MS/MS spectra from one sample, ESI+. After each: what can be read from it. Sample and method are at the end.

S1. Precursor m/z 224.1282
224.128 <1.000>[C12H18NO3+ precursor] 72.081 <0.263>[C4H10N+] 156.139 <0.078> 183.150 <0.048>
100.076 <0.039>[C5H10NO+] 113.964 <0.035> 200.972 <0.035> 141.959 <0.029>
159.969 <0.028> 165.055 <0.026>[C9H9O3+ loss of C3H9N] 93.070 <0.026>[C7H9+] 155.974 <0.025>
177.956 <0.021> 57.070 <0.019>[C4H9+] 121.065 <0.017>[C8H9O+] 73.029 <0.016>[C3H5O2+]
123.080 <0.015>[C8H11O+] 195.089 <0.015> 109.101 <0.015>[C8H13+] 101.950 <0.012>
199.997 <0.012> 156.983 <0.012> 152.107 <0.012>[C9H14NO+ loss of C3H4O2] 160.987 <0.011>
90.977 <0.010> 176.981 <0.010> 73.084 <0.010> 119.086 <0.006>
-> Tentative composition C12H18NO3+. RT = 2.5 min

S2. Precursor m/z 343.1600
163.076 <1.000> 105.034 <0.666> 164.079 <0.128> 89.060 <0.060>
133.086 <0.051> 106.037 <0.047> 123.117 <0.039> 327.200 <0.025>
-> Candidate ion formulas, none certain: C13H27O10+ (70% of fragment height). If right, neutral C13H26O10, [M+H]+. Assuming C13H27O10+: fragment formulas: 163.076 C10H11O2+, 133.086 C6H13O3+, 105.034 C7H5O+, 89.060 C4H9O2+. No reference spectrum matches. RT = 2.6 min

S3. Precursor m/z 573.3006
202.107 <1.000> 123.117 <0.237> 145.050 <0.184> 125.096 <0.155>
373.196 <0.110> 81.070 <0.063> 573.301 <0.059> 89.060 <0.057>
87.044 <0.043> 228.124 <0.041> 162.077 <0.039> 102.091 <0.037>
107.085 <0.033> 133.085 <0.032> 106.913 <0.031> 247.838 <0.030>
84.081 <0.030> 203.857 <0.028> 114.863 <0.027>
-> By mass alone: 145.050 C6H9O4+, 125.096 C8H13O+, 123.117 C9H15+, 89.060 C4H9O2+, 81.070 C6H9+. No confident formula. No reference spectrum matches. RT = 2.6 min

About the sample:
MS platform: Q Exactive
Sample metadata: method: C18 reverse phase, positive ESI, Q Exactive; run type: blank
Keywords: SEED, untargeted metabolomics, fecal
MassIVE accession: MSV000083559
